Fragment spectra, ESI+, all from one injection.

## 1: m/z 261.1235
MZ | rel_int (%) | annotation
70.0658 | 89.6 | C4H8N+
86.0970 | 6.9 | C5H12N+
98.0605 | 27.9 | C5H8NO+
107.0494 | 31.2 | C7H7O+
113.0713 | 4.6 | C5H9N2O+
120.0810 | 24.0 | C8H10N+
136.0757 | 100.0 | C8H10NO+
147.0446 | 4.7 | C9H7O2+
148.0757 | 70.4 | C9H10NO+
154.0735 | 7.6 | 
155.0815 | 18.4 | C7H11N2O2+
215.1180 | 5.9 | C13H15N2O+ (loss of CH2O2)
233.1298 | 5.2 | C13H17N2O2+ (loss of CO)
261.1250 | 37.6 | C14H17N2O3+ (precursor)
ID: [M+H]+ of C14H16N2O3; probably cyclo(tyrosyl-prolyl), O=C1NC(Cc2ccc(O)cc2)C(=O)N2CCCC12 or a near isomer. Elutes at 3.1 min.
Ranked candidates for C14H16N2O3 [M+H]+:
0.84 cyclo(tyrosyl-prolyl), O=C1NC(Cc2ccc(O)cc2)C(=O)N2CCCC12
0.16 not listed

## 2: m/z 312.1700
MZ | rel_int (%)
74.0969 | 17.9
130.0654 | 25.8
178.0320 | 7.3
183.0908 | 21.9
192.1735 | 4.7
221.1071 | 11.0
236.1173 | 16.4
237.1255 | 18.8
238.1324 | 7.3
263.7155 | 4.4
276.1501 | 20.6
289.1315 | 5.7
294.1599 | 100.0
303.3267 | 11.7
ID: Candidate ion formulas, none certain: C18H22N3O2+ (47% of fragment height). Mass differences fit H2O to 294.1599, 2 H2O to 276.1501, C3H9NO2 to 221.1071. Low-mass fragments fit 130.0654 C9H8N+, 74.0969 C4H12N+. Elutes at 3.1 min.

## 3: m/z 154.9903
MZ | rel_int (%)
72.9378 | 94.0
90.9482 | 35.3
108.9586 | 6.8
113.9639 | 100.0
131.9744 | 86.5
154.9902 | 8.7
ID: Reads as inorganic or metal-containing ion. Elutes at 3.1 min.

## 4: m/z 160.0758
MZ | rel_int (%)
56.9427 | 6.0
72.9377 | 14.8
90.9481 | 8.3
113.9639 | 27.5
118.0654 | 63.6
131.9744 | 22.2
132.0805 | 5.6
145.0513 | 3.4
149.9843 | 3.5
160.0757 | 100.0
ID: Ion C10H10NO+, likely [M+H]+ of C10H9NO; structure open. Elutes at 3.1 min.

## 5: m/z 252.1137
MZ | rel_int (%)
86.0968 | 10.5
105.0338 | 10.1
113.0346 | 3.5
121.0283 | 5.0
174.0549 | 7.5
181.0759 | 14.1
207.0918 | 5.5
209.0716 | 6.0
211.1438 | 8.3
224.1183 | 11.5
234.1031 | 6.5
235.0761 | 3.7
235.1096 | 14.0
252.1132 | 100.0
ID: Mass differences fit H2O to 234.1031, CO to 224.1183, CH3NO to 207.0918. Low-mass fragments fit 86.0968 C5H12N+. Elutes at 3.2 min.

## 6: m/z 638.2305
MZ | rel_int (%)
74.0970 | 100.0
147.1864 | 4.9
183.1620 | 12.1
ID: Candidate ion formulas, none certain: C26H40NO17+ (79% of fragment height). Low-mass fragments fit 74.0970 C4H12N+. Elutes at 3.2 min.

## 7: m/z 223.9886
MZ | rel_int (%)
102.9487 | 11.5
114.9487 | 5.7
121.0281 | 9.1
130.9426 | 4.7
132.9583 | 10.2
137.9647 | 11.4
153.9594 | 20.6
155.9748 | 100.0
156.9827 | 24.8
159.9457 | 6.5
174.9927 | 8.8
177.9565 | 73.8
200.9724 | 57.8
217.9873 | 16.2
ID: Reads as inorganic or metal-containing ion. Elutes at 3.2 min.

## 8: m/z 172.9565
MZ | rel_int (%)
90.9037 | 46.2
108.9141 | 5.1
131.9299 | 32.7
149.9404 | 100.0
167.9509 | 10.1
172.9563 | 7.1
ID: Reads as inorganic or metal-containing ion. Elutes at 3.2 min.

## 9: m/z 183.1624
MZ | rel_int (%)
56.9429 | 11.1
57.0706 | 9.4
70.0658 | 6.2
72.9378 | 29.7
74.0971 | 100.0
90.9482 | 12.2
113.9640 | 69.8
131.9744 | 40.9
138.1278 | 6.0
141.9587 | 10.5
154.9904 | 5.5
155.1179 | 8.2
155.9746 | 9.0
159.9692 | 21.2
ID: Low-mass fragments fit 138.1278 C9H16N+. Elutes at 3.2 min.

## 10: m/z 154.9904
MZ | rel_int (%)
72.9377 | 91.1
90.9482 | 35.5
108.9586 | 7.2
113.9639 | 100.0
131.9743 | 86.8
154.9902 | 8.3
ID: Reads as inorganic or metal-containing ion. Elutes at 3.2 min.

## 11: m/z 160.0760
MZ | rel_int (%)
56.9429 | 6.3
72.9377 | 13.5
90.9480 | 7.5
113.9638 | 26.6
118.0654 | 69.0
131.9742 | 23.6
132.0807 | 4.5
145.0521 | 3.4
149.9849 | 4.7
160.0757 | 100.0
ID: Ion C10H10NO+, likely [M+H]+ of C10H9NO; structure open. Elutes at 3.2 min.

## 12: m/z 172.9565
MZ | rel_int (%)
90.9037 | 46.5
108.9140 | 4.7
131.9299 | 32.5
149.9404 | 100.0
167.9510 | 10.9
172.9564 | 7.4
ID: Reads as inorganic or metal-containing ion. Elutes at 3.3 min.

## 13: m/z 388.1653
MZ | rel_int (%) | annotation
68.0501 | 17.4 | C4H6N+
70.0657 | 5.8 | C4H8N+
74.0971 | 9.7 | C4H12N+
120.0811 | 25.0 | C8H10N+
165.0658 | 26.1 | C8H9N2O2+
187.1232 | 15.5 | C12H15N2+
215.1181 | 44.0 | C13H15N2O+
243.1128 | 100.0 | C14H15N2O2+
ID: Ion C23H22N3O3+, likely [M+H]+ of C23H21N3O3; structure open. Elutes at 3.3 min.

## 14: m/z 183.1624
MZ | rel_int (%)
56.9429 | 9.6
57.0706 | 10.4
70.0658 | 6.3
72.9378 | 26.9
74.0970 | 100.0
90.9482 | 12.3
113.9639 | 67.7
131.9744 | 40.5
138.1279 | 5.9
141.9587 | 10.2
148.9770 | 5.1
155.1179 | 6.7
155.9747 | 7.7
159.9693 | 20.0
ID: Low-mass fragments fit 138.1279 C9H16N+. Elutes at 3.3 min.

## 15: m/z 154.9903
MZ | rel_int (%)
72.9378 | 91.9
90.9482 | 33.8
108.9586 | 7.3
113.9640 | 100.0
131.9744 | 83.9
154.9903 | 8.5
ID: Reads as inorganic or metal-containing ion. Elutes at 3.3 min.

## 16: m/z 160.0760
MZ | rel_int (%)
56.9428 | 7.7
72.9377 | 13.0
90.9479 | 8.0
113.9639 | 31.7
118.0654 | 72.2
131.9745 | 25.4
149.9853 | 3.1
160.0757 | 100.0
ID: Ion C10H10NO+, likely [M+H]+ of C10H9NO; structure open. Elutes at 3.3 min.

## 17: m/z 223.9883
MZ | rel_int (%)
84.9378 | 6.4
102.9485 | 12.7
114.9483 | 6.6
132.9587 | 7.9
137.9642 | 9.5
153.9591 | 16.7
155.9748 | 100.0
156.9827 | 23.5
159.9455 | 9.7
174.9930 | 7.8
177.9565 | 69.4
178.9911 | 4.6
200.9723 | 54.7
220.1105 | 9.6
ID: Reads as inorganic or metal-containing ion. Elutes at 3.4 min.

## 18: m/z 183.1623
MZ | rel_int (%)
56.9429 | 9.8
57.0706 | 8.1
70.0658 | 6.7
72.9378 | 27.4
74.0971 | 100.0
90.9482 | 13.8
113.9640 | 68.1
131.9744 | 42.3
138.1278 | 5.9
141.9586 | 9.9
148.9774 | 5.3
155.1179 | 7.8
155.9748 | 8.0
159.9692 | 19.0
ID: Low-mass fragments fit 138.1278 C9H16N+. Elutes at 3.4 min.

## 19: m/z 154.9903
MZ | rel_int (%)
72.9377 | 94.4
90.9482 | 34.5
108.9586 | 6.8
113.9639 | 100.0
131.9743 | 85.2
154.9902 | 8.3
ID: Reads as inorganic or metal-containing ion. Elutes at 3.4 min.

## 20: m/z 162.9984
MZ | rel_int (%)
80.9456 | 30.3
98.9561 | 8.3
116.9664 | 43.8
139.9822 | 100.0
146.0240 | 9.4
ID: Reads as inorganic or metal-containing ion. Elutes at 3.4 min.

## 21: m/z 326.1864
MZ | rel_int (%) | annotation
70.0658 | 7.6 | C4H8N+
95.0731 | 3.2 | 
151.1232 | 4.8 | C9H15N2+
184.1122 | 15.7 | C13H14N+
190.1098 | 4.6 | C11H14N2O+•
218.1047 | 2.5 | C12H14N2O2+•
227.1546 | 2.5 | C15H19N2+ (loss of C4H5NO2)
235.1314 | 13.4 | C12H17N3O2+•
253.1698 | 7.4 | C17H21N2+ (loss of C2H3NO2)
255.1488 | 2.7 | C16H19N2O+ (loss of C3H5NO)
281.1103 | 3.9 | 
281.1643 | 12.4 | 
298.1898 | 5.3 | 
326.1853 | 100.0 | C19H24N3O2+ (precursor)
ID: Tentative composition C19H24N3O2+. Elutes at 3.5 min.

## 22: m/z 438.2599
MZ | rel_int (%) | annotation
57.0706 | 8.2 | C4H9+
70.0658 | 100.0 | C4H8N+
74.0972 | 5.4 | C4H12N+
85.0653 | 4.5 | C5H9O+
116.0709 | 32.6 | C5H10NO2+
182.1176 | 48.5 | C10H16NO2+
210.1125 | 32.0 | C11H16NO3+
229.1547 | 4.2 | C11H21N2O3+
ID: Ion C22H36N3O6+, likely [M+H]+ of C22H35N3O6; structure open. Class: Polypeptides. Elutes at 3.5 min.

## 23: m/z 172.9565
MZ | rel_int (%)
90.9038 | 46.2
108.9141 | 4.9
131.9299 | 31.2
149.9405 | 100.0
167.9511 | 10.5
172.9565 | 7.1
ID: Reads as inorganic or metal-containing ion. Elutes at 3.5 min.

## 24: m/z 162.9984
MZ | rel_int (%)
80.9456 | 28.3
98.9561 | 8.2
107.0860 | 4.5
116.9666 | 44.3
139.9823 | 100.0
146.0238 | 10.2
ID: Reads as inorganic or metal-containing ion. Elutes at 3.5 min.

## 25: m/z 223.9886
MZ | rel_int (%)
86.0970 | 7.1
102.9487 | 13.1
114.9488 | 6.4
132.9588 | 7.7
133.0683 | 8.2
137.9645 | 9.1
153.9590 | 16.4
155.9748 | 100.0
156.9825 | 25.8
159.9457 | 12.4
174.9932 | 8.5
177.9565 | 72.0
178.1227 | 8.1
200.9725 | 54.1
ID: Reads as inorganic or metal-containing ion. Elutes at 3.5 min.

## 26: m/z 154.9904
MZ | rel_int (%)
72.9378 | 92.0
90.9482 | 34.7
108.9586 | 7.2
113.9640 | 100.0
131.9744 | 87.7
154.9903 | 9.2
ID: Reads as inorganic or metal-containing ion. Elutes at 3.5 min.

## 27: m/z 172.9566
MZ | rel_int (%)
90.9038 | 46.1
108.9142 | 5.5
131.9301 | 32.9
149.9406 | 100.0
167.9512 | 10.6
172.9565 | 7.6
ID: Reads as inorganic or metal-containing ion. Elutes at 3.6 min.

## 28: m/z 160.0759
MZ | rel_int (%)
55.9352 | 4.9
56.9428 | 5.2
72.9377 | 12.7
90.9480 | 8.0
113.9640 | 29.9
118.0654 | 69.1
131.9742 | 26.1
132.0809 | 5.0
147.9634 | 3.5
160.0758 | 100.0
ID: Ion C10H10NO+, likely [M+H]+ of C10H9NO; structure open. Elutes at 3.6 min.

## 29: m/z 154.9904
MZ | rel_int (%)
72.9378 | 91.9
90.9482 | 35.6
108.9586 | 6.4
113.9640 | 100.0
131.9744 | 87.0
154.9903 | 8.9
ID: Reads as inorganic or metal-containing ion. Elutes at 3.6 min.

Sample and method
Sample origin: Bacillus subtilis
Study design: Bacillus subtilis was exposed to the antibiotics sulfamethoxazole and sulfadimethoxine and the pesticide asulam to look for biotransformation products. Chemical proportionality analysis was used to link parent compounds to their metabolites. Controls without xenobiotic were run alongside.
Treatment: untreated control
Study: ChemProp2-Xenobiotic Metabolism
Tags: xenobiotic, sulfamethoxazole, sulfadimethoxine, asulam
